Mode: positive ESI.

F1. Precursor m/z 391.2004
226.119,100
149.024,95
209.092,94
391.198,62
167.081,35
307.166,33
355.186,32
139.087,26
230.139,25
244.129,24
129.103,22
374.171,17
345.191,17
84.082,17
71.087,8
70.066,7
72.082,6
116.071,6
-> By mass alone: 116.071 C5H10NO2+, 84.082 C5H10N+, 72.082 C4H10N+, 71.087 C5H11+, 70.066 C4H8N+. Commonly read as 84.082 (lysine or pipecolate immonium), though other structures fit. RT 415 s.

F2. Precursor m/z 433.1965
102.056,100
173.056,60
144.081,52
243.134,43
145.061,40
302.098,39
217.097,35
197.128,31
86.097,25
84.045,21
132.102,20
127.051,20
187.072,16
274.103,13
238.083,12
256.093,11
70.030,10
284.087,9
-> By mass alone: 102.056 C4H8NO2+, 86.097 C5H12N+, 84.045 C4H6NO+, 70.030 C3H4NO+. Commonly read as 86.097 (leucine or isoleucine immonium), 84.045 (glutamate or glutamine fragment), though other structures fit. RT 416 s.

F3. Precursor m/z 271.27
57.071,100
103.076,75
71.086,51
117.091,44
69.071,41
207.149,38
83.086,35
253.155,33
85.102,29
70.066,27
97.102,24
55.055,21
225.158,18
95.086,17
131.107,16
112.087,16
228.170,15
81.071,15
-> By mass alone: 71.086 C5H11+, 70.066 C4H8N+, 69.071 C5H9+, 57.071 C4H9+, 55.055 C4H7+. Commonly read as 70.066 (proline immonium), though other structures fit. RT 417 s.

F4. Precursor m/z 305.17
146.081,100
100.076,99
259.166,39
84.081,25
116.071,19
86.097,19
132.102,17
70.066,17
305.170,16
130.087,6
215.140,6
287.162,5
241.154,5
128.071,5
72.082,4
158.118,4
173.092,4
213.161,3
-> By mass alone: 146.081 C6H12NO3+, 116.071 C5H10NO2+, 86.097 C5H12N+, 84.081 C5H10N+, 70.066 C4H8N+. Commonly read as 86.097 (leucine or isoleucine immonium), 84.081 (lysine or pipecolate immonium), 70.066 (proline immonium), though other structures fit. RT 418 s.

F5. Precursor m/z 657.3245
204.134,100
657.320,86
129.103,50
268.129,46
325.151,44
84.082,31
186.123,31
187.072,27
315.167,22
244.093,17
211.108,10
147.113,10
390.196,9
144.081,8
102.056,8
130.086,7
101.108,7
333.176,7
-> By mass alone: 102.056 C4H8NO2+, 101.108 C5H13N2+, 84.082 C5H10N+. Commonly read as 84.082 (lysine or pipecolate immonium), though other structures fit. RT 419 s.

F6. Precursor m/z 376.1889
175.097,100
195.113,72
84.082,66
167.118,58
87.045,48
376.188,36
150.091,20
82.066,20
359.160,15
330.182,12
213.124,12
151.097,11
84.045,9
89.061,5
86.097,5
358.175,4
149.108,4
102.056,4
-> By mass alone: 89.061 C4H9O2+, 87.045 C4H7O2+, 86.097 C5H12N+, 84.082 C5H10N+, 84.045 C4H6NO+, 82.066 C5H8N+. Commonly read as 84.082 (lysine or pipecolate immonium), though other structures fit. RT 419 s.

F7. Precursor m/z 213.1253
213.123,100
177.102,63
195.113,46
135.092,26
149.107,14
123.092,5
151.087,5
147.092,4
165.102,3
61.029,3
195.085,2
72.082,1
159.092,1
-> No confident match or formula. RT 419 s.

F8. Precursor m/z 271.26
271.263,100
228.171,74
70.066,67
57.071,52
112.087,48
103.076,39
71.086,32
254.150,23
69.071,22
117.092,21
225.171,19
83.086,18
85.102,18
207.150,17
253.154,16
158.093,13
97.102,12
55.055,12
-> By mass alone: 71.086 C5H11+, 70.066 C4H8N+, 69.071 C5H9+, 57.071 C4H9+, 55.055 C4H7+. Commonly read as 70.066 (proline immonium), though other structures fit. RT 421 s.

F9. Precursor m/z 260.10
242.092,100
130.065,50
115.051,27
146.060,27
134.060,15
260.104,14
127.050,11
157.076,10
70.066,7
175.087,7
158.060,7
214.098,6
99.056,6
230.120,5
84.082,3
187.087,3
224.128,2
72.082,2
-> By mass alone: 99.056 C4H7N2O+, 70.066 C4H8N+. RT 425 s.

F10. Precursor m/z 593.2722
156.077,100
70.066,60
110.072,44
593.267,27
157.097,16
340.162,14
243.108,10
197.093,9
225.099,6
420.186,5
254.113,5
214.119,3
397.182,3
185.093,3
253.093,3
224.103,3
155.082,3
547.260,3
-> By mass alone: 70.066 C4H8N+. Commonly read as 70.066 (proline immonium), though other structures fit. RT 426 s.

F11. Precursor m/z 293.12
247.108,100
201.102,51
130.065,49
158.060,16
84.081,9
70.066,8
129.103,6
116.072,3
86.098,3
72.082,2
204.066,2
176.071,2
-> By mass alone: 84.081 C5H10N+, 70.066 C4H8N+. RT 426 s.

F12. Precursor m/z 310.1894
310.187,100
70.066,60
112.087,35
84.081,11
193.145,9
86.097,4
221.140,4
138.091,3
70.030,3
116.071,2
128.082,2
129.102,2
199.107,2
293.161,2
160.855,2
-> By mass alone: 86.097 C5H12N+, 84.081 C5H10N+, 70.066 C4H8N+. Commonly read as 84.081 (lysine or pipecolate immonium), 70.066 (proline immonium), though other structures fit. RT 426 s.

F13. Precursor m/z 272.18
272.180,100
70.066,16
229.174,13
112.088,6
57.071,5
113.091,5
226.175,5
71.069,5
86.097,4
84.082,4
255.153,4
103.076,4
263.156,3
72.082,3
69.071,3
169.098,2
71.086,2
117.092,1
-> By mass alone: 86.097 C5H12N+, 84.082 C5H10N+, 72.082 C4H10N+, 71.086 C5H11+, 70.066 C4H8N+, 69.071 C5H9+, 57.071 C4H9+. Commonly read as 86.097 (leucine or isoleucine immonium), 84.082 (lysine or pipecolate immonium), 70.066 (proline immonium), though other structures fit. RT 426 s.

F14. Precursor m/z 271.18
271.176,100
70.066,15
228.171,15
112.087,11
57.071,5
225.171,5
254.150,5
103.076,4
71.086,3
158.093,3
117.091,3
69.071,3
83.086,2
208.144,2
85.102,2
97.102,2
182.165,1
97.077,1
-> By mass alone: 97.102 C7H13+, 97.077 C5H9N2+, 85.102 C6H13+, 83.086 C6H11+, 71.086 C5H11+, 70.066 C4H8N+, 69.071 C5H9+, 57.071 C4H9+. Commonly read as 70.066 (proline immonium), though other structures fit. RT 427 s.

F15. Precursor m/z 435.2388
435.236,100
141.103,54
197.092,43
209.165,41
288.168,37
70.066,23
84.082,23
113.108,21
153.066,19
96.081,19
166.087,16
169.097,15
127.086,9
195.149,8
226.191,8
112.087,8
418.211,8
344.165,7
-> By mass alone: 113.108 C6H13N2+, 96.081 C6H10N+, 84.082 C5H10N+, 70.066 C4H8N+. Commonly read as 84.082 (lysine or pipecolate immonium), 70.066 (proline immonium), though other structures fit. RT 428 s.

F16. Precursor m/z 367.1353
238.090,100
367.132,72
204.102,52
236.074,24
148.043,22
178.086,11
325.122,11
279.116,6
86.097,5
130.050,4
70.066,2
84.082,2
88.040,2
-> Unassigned. RT 432 s.

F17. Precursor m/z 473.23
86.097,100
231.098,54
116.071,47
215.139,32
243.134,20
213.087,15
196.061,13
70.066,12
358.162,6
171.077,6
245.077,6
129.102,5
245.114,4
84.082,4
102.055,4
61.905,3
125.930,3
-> By mass alone: 116.071 C5H10NO2+, 86.097 C5H12N+, 70.066 C4H8N+. Commonly read as 86.097 (leucine or isoleucine immonium), though other structures fit. RT 432 s.

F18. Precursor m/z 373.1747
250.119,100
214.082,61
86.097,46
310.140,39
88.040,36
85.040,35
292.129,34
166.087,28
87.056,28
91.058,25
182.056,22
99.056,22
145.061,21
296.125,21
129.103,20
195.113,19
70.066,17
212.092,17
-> By mass alone: 99.056 C4H7N2O+, 88.040 C3H6NO2+, 87.056 C3H7N2O+, 86.097 C5H12N+, 85.040 C3H5N2O+, 70.066 C4H8N+. Commonly read as 86.097 (leucine or isoleucine immonium), 70.066 (proline immonium), though other structures fit. RT 435 s.

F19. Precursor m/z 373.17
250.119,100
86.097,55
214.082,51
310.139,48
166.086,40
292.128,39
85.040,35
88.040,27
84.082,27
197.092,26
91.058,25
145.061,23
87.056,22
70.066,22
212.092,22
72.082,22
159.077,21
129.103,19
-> By mass alone: 88.040 C3H6NO2+, 87.056 C3H7N2O+, 86.097 C5H12N+, 85.040 C3H5N2O+, 84.082 C5H10N+, 72.082 C4H10N+, 70.066 C4H8N+. Commonly read as 86.097 (leucine or isoleucine immonium), 84.082 (lysine or pipecolate immonium), 70.066 (proline immonium), though other structures fit. RT 436 s.

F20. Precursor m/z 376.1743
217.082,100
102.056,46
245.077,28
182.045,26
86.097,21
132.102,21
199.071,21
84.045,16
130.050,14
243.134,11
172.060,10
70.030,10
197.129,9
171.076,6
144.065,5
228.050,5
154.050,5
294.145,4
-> By mass alone: 102.056 C4H8NO2+, 86.097 C5H12N+, 84.045 C4H6NO+, 70.030 C3H4NO+. Commonly read as 86.097 (leucine or isoleucine immonium), 84.045 (glutamate or glutamine fragment), though other structures fit. RT 439 s.

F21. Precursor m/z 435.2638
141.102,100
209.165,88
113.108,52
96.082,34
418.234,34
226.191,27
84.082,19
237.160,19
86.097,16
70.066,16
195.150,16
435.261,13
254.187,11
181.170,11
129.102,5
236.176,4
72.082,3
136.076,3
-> By mass alone: 113.108 C6H13N2+, 96.082 C6H10N+, 86.097 C5H12N+, 84.082 C5H10N+, 70.066 C4H8N+. Commonly read as 86.097 (leucine or isoleucine immonium), 84.082 (lysine or pipecolate immonium), 70.066 (proline immonium), though other structures fit. RT 439 s.

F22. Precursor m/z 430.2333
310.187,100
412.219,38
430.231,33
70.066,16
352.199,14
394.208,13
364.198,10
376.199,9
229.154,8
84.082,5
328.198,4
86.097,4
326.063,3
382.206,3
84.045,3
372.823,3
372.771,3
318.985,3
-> By mass alone: 70.066 C4H8N+. Commonly read as 70.066 (proline immonium), though other structures fit. RT 439 s.

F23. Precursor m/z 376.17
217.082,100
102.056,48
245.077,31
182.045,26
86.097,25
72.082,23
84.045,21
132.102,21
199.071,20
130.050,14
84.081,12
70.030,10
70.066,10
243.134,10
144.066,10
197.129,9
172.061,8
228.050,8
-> By mass alone: 102.056 C4H8NO2+, 86.097 C5H12N+, 84.081 C5H10N+, 84.045 C4H6NO+, 72.082 C4H10N+, 70.066 C4H8N+, 70.030 C3H4NO+. Commonly read as 86.097 (leucine or isoleucine immonium), 84.045 (glutamate or glutamine fragment), though other structures fit. RT 443 s.

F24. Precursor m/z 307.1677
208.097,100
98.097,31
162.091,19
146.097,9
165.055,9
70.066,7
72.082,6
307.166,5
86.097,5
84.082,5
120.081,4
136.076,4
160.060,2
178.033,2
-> By mass alone: 98.097 C6H12N+, 86.097 C5H12N+, 72.082 C4H10N+, 70.066 C4H8N+. RT 444 s.

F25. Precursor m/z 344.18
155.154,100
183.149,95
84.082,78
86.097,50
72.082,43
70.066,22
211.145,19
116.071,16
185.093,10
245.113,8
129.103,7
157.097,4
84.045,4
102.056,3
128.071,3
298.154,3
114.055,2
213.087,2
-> By mass alone: 155.154 C9H19N2+, 116.071 C5H10NO2+, 86.097 C5H12N+, 84.082 C5H10N+, 72.082 C4H10N+, 70.066 C4H8N+. Commonly read as 86.097 (leucine or isoleucine immonium), 84.082 (lysine or pipecolate immonium), 70.066 (proline immonium), though other structures fit. RT 444 s.

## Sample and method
Organism: Streptomyces coelicolor
MS platform: Diones UltiMate 3000
Study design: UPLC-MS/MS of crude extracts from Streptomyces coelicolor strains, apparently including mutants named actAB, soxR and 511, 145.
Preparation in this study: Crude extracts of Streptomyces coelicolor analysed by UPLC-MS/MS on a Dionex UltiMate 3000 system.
Dataset: Streptomyces data August 2019
Repository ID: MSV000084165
